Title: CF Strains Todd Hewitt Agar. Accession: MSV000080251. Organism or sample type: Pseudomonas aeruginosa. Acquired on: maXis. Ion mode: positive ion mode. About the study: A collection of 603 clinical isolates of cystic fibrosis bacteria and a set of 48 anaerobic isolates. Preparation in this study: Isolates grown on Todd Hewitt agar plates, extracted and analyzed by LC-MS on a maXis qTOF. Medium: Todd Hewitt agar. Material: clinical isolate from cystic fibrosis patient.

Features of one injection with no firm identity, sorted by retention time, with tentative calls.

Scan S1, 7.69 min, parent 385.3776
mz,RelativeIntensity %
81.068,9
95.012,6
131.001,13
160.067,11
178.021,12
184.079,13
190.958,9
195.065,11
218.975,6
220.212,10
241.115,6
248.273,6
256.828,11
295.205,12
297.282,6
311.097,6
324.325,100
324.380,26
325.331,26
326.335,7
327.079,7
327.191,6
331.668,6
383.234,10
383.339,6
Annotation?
Ion formula probably C23H49N2O2+. A better scan would help confirm this. Much of the strong signal is not assigned to this ion.

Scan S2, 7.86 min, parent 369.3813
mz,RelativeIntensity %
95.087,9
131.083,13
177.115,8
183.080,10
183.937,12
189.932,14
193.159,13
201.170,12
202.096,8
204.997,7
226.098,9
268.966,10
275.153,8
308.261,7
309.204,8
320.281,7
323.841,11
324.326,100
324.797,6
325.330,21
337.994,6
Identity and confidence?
Ion C23H49N2O+, likely [M+H]+ of C23H48N2O; structure open. A better scan would help confirm this. Estimated probability 0.81.
Ranked candidates for C23H48N2O [M+H]+: Stearamidopropyl dimethylamine, CCCCCCCCCCCCCCCCCC(=O)NCCCN(C)C, p=0.31 | N-[3-(dimethylamino)propyl]-16-methylheptadecanamide, CC(C)CCCCCCCCCCCCCCC(=O)NCCCN(C)C, p=0.09 | N-[1-(dimethylamino)propan-2-yl]octadecanamide, CCCCCCCCCCCCCCCCCC(=O)NC(C)CN(C)C, p=0.03 | something else, p=0.57
Peak formulas, by exact mass: 324.326: C21H42NO+ (loss of C2H7N) | 193.159: C13H21O+ (loss of C10H28N2)

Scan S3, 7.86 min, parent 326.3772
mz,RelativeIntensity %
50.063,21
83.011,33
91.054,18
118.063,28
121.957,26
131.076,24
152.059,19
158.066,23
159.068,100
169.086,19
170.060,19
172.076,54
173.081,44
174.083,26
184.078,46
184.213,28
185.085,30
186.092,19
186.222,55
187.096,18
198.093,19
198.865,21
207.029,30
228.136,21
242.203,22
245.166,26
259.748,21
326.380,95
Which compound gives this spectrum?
Composition C22H48N+; not identified further. A better scan would help confirm this. Much of the strong signal is not assigned to this ion.

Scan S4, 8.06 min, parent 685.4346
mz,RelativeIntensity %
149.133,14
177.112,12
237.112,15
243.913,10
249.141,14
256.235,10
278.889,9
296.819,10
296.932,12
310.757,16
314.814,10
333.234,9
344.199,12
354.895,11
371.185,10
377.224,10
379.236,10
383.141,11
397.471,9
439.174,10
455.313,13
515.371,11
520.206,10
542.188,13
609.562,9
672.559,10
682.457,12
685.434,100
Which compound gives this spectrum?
Composition C42H63NaO4P+; not identified further. Another ion of the same compound would help confirm this.

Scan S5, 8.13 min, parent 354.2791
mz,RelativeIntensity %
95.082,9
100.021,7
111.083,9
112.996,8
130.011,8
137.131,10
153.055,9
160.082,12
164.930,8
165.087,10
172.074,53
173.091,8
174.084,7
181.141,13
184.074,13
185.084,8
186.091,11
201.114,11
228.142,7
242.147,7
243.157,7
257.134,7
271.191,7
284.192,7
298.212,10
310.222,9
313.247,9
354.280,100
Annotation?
Ion formula probably C24H36NO+.

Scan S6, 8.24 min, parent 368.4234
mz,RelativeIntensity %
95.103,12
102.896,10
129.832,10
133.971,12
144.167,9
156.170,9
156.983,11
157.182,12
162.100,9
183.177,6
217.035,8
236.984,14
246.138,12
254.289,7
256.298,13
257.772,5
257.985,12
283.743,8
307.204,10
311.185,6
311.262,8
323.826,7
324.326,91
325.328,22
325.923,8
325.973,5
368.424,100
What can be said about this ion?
Composition C25H54N+; not identified further. A better scan would help confirm this. Much of the strong signal is not assigned to this ion.

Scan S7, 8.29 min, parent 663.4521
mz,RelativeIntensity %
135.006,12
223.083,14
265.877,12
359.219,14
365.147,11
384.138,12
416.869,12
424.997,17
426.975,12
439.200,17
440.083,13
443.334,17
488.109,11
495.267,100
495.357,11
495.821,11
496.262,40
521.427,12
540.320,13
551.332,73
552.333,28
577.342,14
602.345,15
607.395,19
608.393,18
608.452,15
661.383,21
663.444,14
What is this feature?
Ion C42H64O4P+, likely [M+H]+ of C42H63O4P; structure open.

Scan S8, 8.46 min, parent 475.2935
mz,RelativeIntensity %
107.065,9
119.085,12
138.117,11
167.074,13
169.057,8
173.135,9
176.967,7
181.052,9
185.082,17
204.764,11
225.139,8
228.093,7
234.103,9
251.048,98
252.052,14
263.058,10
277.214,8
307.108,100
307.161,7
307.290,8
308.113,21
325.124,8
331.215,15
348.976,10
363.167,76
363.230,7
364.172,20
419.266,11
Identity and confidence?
Ion formula probably C28H44O4P+. A better scan would help confirm this.

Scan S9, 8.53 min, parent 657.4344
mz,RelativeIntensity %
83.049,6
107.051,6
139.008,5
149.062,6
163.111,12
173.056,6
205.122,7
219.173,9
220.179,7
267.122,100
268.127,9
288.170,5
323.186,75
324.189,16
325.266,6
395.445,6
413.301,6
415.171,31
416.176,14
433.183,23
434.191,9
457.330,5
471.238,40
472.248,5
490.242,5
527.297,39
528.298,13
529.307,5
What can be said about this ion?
Tentatively CC(C)(C)c1cc(CCC(=O)OCC(CO)(CO)COC(=O)CCc2cc(C(C)(C)C)c(O)c(C(C)(C)C)c2)cc(C(C)(C)C)c1O (C39H60O8, [M+H]+). Likely class: Benzene and substituted derivatives. Estimated probability 0.61.
Ranked candidates for C39H60O8 [M+H]+: CC(C)(C)c1cc(CCC(=O)OCC(CO)(CO)COC(=O)CCc2cc(C(C)(C)C)c(O)c(C(C)(C)C)c2)cc(C(C)(C)C)c1O, p=0.61 | CC(C)(C)c1cc(CCC(=O)OCC(C)(COC(=O)CCc2cc(C(C)(C)C)c(O)c(C(C)(C)C)c2)C(O)O)cc(C(C)(C)C)c1O, p=0.07 | something else, p=0.32
Peak formulas, by exact mass: 527.297: C31H43O7+ (loss of C8H18O) | 471.238: C27H35O7+ (loss of C12H26O) | 457.330: C29H45O4+ | 433.183: C23H29O8+ | 415.171: C23H27O7+ | 413.301: C27H41O3+ | 323.186: C18H27O5+ | 267.122: C14H19O5+ | 219.173: C15H23O+ | 205.122: C13H17O2+ | 163.111: C11H15O+ | 83.049: C5H7O+

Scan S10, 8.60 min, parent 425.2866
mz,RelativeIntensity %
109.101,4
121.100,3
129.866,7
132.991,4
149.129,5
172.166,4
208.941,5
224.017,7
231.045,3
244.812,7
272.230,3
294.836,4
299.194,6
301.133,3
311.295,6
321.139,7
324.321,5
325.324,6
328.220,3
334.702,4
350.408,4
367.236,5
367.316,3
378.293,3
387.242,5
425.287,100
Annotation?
Ion formula probably C22H42NaO6+. A better scan would help confirm this.

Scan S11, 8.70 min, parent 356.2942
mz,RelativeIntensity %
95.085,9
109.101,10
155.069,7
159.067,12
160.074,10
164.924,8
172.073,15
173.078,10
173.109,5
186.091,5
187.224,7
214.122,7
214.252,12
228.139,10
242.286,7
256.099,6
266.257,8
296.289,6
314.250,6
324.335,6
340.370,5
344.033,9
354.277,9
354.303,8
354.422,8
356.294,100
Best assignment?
Ion formula probably C24H38NO+.

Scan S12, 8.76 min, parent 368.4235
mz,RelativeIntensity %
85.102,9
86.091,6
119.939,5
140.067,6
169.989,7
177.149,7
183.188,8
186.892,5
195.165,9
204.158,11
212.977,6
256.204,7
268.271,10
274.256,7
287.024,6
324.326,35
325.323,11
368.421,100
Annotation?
Ion formula probably C25H54N+. A better scan would help confirm this.

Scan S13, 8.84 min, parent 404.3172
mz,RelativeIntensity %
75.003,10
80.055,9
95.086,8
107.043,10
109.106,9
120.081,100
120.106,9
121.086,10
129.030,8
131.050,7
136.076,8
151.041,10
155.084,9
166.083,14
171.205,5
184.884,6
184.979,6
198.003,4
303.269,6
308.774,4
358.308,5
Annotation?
[M+H]+ of C25H41NO3; a weak lead is Phe-C16:0, CCCCCCCCCCCCCCCC(=O)NC(Cc1ccccc1)C(=O)O or something close to it. Likely class: Carboxylic acids and derivatives. Estimated probability 0.66.
Ranked candidates for C25H41NO3 [M+H]+: Phe-C16:0, CCCCCCCCCCCCCCCC(=O)NC(Cc1ccccc1)C(=O)O, p=0.66 | something else, p=0.34
Peak formulas, by exact mass: 358.308: C24H40NO+ (loss of CH2O2) | 303.269: C21H35O+ (loss of C4H7NO2) | 155.084: C12H11+ | 136.076: C8H10NO+ | 120.081: C8H10N+ | 95.086: C7H11+

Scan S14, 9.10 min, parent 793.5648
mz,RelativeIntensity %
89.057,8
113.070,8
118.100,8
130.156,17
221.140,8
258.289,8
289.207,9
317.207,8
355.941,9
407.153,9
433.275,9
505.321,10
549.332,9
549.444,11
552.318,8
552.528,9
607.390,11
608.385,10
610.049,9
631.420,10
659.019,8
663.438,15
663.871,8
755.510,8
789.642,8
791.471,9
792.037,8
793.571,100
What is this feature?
Ion formula probably C44H83NaO8P+. Another ion of the same compound would help confirm this.

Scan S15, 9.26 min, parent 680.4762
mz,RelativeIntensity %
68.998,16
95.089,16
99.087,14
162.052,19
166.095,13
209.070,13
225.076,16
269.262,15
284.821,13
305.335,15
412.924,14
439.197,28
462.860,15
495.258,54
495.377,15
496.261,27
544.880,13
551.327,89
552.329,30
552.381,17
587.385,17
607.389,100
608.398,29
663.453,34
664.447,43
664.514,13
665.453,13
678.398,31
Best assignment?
Ion formula probably C42H67NO4P+. A better scan would help confirm this.

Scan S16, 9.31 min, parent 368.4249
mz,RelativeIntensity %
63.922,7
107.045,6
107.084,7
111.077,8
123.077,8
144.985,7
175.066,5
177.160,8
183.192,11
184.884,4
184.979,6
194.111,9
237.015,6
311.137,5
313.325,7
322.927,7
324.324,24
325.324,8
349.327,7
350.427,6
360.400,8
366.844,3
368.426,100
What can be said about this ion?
Ion formula probably C25H54N+. A better scan would help confirm this.

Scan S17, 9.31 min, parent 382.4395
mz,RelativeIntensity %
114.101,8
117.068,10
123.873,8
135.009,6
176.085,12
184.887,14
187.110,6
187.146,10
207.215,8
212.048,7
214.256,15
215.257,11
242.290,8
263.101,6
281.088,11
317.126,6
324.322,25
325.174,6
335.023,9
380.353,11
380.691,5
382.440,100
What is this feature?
Ion formula probably C26H56N+. A better scan would help confirm this.

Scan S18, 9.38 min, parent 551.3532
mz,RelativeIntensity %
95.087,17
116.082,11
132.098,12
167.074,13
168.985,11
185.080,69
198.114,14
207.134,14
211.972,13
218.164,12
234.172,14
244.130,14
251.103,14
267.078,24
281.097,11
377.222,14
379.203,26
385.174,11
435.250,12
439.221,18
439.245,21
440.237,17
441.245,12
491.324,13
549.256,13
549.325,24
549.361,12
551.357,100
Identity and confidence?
Ion formula probably C29H52NaO8+. A better scan would help confirm this.

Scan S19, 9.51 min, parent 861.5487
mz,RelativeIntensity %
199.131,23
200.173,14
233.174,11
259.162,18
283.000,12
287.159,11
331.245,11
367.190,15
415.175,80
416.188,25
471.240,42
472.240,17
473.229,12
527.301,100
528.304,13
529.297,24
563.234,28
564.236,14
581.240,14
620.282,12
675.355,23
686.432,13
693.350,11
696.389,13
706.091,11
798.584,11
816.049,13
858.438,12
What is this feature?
Ion formula probably C45H82O13P+. Another ion of the same compound would help confirm this.
